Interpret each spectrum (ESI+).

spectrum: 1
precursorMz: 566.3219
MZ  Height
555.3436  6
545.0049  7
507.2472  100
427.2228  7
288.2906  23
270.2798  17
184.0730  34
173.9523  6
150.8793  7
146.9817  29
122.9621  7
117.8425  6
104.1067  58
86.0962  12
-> Likely the lipid LPC 20:4 (C28H50NO7P, [M+Na]+). RT 129 s. Energy setting: 30.
Peak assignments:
  86.0962: C5H12N+
  104.1067: C5H14NO+
  146.9817: C2H5NaO4P+
  427.2228: C22H36O6P+ (loss of C6H14NNaO)
  507.2472: C25H41NaO7P+ (loss of C3H9N)

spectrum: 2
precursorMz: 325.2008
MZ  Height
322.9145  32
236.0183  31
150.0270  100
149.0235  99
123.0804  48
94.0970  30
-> The ion is C18H29O5+. A better scan would help confirm this. Some main peaks are unassigned, so the spectrum may be mixed. The spectrum may be mixed. RT 130 s. Energy setting: 30.

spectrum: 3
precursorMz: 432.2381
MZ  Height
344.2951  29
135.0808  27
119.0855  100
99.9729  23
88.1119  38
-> Best ion formula, uncertain: C24H34NO6+. The spectrum may be mixed. RT 130 s. Energy setting: 30.
Peak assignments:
  88.1119: C5H14N+
  119.0855: C9H11+
  135.0808: C9H11O+

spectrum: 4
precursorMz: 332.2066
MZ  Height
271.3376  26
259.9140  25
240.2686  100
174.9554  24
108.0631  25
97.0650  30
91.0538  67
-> Best ion formula, uncertain: C16H30NO6+. A better scan would help confirm this. The spectrum may be mixed. RT 130 s. Energy setting: 30.

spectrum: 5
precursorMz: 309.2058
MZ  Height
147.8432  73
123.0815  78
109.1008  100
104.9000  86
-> The ion is C18H29O4+. A better scan would help confirm this. The spectrum may be mixed. RT 130 s. Energy setting: 30.

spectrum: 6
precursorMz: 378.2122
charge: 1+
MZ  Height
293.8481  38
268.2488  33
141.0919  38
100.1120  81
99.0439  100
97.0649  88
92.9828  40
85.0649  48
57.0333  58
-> Best ion formula, uncertain: C17H32NO8+. A better scan would help confirm this. RT 130 s. Energy setting: 30.
Peak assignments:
  57.0333: C3H5O+
  85.0649: C5H9O+
  97.0649: C6H9O+
  99.0439: C5H7O2+
  100.1120: C6H14N+

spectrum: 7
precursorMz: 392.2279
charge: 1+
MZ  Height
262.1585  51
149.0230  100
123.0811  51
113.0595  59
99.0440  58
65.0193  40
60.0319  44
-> Best ion formula, uncertain: C18H34NO8+. A better scan would help confirm this. RT 130 s. Energy setting: 30.
Peak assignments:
  99.0440: C5H7O2+
  113.0595: C6H9O2+
  123.0811: C8H11O+
  149.0230: C8H5O3+

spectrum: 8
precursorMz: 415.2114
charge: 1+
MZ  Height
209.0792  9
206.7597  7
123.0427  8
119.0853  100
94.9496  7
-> Best ion formula, uncertain: C24H31O6+. RT 131 s. Energy setting: 30.
Structure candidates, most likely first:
  Schizandrin, COc1cc2c(c(OC)c1OC)-c1c(cc(OC)c(OC)c1OC)CC(C)(O)C(C)C2 as [M+H-H2O]+ 0.26
  Dimethyldibenzylidene sorbitol, Cc1ccc(C2OC3COC(c4ccc(C)c(C)c4)OC3C(C(O)CO)O2)cc1C as [M+H]+ 0.04
  not listed 0.70
Peak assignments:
  119.0853: C9H11+

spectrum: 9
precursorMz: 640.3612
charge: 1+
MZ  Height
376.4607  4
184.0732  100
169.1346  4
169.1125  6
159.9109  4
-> Tentative formulas, best first: C33H55NO9P+ 0.27. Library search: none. RT 131 s. Energy setting: 30.

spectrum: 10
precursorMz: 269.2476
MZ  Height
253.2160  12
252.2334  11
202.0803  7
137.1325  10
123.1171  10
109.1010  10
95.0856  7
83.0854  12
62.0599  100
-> Best ion formula, uncertain: C17H33O2+. A better scan would help confirm this. Some main peaks are unassigned, so the spectrum may be mixed. The spectrum may be mixed. RT 131 s. Energy setting: 30.

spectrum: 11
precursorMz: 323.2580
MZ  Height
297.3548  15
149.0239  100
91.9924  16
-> The ion is C20H35O3+. A better scan would help confirm this. The spectrum may be mixed. RT 131 s. Energy setting: 30.

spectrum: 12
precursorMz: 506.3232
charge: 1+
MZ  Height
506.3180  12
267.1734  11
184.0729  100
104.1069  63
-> Ion C25H49NO7P+, likely [M+H]+ of C25H48NO7P; structure open. Likely class: Glycerophospholipids. A better scan would help confirm this. RT 131 s. Energy setting: 30.
Peak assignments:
  104.1069: C5H14NO+
  184.0729: C5H15NO4P+
  267.1734: C19H23O+
  506.3180: C25H49NO7P+ (precursor)

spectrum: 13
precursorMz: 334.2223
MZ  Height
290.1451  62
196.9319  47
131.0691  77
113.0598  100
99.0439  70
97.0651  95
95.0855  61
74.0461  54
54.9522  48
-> The ion is C16H32NO6+. A better scan would help confirm this. The spectrum may be mixed. RT 131 s. Energy setting: 30.
Peak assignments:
  95.0855: C7H11+
  97.0651: C6H9O+
  99.0439: C5H7O2+
  113.0598: C6H9O2+
  131.0691: C6H11O3+

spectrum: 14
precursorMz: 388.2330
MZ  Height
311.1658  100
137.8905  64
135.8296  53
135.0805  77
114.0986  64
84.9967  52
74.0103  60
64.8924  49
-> Best ion formula, uncertain: C19H34NO7+. This ion alone may not settle the call. Some main peaks are unassigned, so the spectrum may be mixed. The spectrum may be mixed. RT 131 s. Energy setting: 30.

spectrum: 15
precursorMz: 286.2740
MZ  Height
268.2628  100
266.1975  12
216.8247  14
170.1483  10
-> Ion C17H36NO2+, likely [M+H]+ of C17H35NO2; structure open. RT 132 s. Energy setting: 30.
Structure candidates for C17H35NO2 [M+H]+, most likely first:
  3-hydroxy-N-methylhexadecanamide, CCCCCCCCCCCCCC(O)CC(=O)NC 0.09
  not listed 0.91
Peak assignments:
  268.2628: C17H34NO+ (loss of H2O)

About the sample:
Species: Caenorhabditis elegans
Acquired on: Thermo Orbitrap ID-X Tribrid
Time: day 1 adult
Genotype: wild type
Material: whole worms (day 1 adults)
Method: positive mode lipidomics, C18
Medium: NGM plates with OP50, 51 mM NaCl
This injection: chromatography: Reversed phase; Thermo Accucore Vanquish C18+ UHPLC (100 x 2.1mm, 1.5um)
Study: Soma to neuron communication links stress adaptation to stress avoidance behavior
